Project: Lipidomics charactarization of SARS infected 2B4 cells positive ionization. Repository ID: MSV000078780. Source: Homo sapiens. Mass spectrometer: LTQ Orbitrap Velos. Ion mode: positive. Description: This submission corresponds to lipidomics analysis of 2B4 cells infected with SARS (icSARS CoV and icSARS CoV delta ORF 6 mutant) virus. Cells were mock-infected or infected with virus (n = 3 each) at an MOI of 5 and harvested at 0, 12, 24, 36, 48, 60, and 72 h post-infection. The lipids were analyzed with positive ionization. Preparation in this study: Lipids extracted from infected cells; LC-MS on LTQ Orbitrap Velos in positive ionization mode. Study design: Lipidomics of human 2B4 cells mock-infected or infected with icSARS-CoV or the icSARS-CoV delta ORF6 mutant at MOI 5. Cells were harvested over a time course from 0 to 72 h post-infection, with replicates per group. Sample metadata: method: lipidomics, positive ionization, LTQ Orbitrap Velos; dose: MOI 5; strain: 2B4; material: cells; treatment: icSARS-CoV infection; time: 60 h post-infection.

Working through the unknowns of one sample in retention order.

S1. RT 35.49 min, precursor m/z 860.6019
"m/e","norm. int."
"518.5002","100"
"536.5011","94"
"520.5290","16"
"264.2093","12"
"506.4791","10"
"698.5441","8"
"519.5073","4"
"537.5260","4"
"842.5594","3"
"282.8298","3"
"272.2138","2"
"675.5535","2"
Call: Likely formula C46H85NO13 ([M+H]+, ion C46H86NO13+). (p = 0.77).
Peak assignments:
- 536.5011 = C34H66NO3+

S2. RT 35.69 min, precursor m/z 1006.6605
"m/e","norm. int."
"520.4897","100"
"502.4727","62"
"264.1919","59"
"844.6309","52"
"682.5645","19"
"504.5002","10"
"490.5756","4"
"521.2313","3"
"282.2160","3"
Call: Composition C52H96NO17+; not identified further. Likely class: Sphingolipids. This scan alone may not settle the call. (p = 0.95).
Peak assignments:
- 682.5645 = C40H76NO7+

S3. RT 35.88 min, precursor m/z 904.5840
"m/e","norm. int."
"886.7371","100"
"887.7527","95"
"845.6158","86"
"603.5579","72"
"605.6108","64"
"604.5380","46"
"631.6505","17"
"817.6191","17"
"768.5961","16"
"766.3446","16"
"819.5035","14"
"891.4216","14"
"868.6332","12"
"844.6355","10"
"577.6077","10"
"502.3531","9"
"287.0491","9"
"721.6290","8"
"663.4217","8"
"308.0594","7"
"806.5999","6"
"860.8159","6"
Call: Tentative composition C47H87NO13P+. Another ion of the same compound would help confirm this.

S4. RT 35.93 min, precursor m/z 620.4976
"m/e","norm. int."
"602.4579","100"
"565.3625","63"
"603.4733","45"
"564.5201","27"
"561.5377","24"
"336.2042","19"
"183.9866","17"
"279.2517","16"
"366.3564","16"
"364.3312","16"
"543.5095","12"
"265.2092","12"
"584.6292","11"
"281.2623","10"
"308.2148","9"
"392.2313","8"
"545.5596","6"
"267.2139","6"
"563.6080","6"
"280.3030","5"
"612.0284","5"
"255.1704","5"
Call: Probably LPC O-26:1, C34H70NO6P, as [M+H]+. This scan alone may not settle the call. (p = 0.90).
Peak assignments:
- 603.4733 = C34H68O6P+ loss of NH3

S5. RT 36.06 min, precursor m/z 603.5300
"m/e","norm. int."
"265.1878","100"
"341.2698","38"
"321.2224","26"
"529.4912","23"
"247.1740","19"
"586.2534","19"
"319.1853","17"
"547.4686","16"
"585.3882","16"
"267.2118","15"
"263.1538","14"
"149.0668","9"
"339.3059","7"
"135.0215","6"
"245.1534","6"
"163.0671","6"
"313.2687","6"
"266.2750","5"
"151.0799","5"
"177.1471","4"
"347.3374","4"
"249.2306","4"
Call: Composition C39H71O4+; not identified further. This scan alone may not settle the call.

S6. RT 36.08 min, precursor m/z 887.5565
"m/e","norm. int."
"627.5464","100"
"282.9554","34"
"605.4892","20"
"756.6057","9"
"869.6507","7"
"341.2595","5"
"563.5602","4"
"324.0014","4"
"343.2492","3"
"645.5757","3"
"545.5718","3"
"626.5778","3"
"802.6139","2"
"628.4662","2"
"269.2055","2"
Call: Likely formula C45H85O13P ([M+Na]+, ion C45H85NaO13P+). Likely class: Glycerophospholipids. This scan alone may not settle the call. (p = 0.88)

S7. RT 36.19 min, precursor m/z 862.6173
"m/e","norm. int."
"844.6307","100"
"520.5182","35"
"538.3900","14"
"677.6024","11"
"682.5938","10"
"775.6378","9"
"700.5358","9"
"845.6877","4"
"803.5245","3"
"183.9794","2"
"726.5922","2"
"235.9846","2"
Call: Tentative composition C46H88NO13+. This scan alone may not settle the call. Much of the strong signal is not assigned to this ion.

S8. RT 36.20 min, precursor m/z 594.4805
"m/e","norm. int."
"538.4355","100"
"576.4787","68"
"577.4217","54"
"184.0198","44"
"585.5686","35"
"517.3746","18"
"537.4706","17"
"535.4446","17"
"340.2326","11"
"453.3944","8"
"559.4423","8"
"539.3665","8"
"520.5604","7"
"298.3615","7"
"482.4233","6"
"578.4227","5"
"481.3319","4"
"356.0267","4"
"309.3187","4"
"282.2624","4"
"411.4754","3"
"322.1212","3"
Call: Composition C32H69NO6P+; not identified further. This scan alone may not settle the call.

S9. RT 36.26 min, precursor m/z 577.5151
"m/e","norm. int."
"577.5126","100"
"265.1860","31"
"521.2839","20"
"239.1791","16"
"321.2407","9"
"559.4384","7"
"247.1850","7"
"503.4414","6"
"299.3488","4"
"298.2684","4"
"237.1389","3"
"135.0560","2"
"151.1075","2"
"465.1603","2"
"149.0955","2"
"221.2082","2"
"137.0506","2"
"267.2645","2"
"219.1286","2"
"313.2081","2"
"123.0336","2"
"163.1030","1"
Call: Tentative composition C37H69O4+. This scan alone may not settle the call.

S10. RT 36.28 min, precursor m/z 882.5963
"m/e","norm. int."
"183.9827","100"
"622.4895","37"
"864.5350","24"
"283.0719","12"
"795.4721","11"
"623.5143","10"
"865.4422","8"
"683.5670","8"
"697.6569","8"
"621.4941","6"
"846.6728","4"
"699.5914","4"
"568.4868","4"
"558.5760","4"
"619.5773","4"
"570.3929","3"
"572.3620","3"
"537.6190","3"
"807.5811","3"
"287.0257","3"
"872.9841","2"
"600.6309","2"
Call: Tentative composition C52H85NO8P+. This scan alone may not settle the call. Much of the strong signal is not assigned to this ion.

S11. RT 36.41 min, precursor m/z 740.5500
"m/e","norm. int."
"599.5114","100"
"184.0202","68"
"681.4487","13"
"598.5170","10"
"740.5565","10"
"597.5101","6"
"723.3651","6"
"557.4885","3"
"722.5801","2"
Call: A weak lead: PC O-34:4, C42H78NO7P, [M+H]+. This scan alone may not settle the call. (p = 0.59).
Peak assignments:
- 598.5170 = C39H68NO3+
- 599.5114 = C36H72O4P+
- 740.5565 = precursor

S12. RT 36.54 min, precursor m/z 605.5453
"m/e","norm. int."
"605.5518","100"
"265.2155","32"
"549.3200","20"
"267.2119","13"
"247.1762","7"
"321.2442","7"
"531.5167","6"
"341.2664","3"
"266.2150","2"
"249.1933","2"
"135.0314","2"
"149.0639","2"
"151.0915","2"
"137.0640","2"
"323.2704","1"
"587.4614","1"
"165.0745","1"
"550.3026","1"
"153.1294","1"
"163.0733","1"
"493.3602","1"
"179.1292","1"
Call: Likely formula C39H74O5 ([M+H-H2O]+, ion C39H73O4+). Likely class: Glycerolipids. This scan alone may not settle the call. (p = 0.88).
Peak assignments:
- 265.2155 = C17H29O2+
- 267.2119 = C20H27+
- 321.2442 = C20H33O3+
- 323.2704 = C24H35+
- 341.2664 = C20H37O4+
- 531.5167 = C36H67O2+ loss of C3H6O2
- 605.5518 = precursor

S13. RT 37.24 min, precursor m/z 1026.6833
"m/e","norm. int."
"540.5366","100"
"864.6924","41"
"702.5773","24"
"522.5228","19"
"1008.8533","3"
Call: Likely formula C52H99NO18 ([M+H]+, ion C52H100NO18+). Much of the strong signal is not assigned to this ion.

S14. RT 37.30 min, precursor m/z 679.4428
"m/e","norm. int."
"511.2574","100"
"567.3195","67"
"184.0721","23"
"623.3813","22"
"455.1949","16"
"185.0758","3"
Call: Likely formula C42H63O5P ([M+H]+, ion C42H64O5P+). Likely class: Organic phosphoric acids and derivatives. (p = 0.81).
Peak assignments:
- 455.1949 = C26H32O5P+
- 511.2574 = C30H40O5P+
- 567.3195 = C34H48O5P+
- 623.3813 = C38H56O5P+ loss of C4H8

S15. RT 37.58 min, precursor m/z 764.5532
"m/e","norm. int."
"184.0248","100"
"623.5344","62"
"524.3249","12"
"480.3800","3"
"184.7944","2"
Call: Tentative composition C44H79NO7P+.

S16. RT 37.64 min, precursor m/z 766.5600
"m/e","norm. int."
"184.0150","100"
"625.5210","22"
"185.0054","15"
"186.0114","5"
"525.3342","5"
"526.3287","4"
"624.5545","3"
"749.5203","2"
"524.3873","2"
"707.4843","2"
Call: A weak lead: PC 36:3, C44H82NO8P, [M+H-H2O]+. (p = 0.62).
Peak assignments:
- 184.0150 = C7H7NO3P+
- 525.3342 = C29H50O6P+

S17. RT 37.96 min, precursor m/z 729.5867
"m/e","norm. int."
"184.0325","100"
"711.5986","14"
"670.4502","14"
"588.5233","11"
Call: Tentative composition C41H82N2O6P+. This scan alone may not settle the call.

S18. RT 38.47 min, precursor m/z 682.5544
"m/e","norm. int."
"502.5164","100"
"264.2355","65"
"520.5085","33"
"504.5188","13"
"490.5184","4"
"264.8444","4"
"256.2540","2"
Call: Likely inorganic or metal-containing ion. (p = 0.80)

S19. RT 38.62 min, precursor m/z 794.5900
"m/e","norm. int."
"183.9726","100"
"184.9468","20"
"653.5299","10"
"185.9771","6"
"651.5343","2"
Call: Tentative composition C46H83NO7P+. The selected precursor is its M+2 isotope peak.

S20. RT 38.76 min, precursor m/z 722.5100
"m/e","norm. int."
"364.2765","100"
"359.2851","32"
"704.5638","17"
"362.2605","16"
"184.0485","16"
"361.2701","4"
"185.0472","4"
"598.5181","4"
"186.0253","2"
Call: A weak lead: PE 36:4, C41H74NO8P, [M+H-H2O]+. (p = 0.56).
Peak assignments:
- 361.2701 = C23H37O3+
- 598.5181 = C39H68NO3+

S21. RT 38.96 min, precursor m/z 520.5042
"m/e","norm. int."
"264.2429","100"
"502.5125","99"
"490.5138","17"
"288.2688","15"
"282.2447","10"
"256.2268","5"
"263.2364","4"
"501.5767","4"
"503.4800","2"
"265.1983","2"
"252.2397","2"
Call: Tentative composition C34H66NO2+. This scan alone may not settle the call.

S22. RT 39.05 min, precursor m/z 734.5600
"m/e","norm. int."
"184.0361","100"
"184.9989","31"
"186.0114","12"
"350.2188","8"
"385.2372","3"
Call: Candidate ion formulas, none certain: C40H81NO8P+ (score 0.18, explains 95%). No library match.
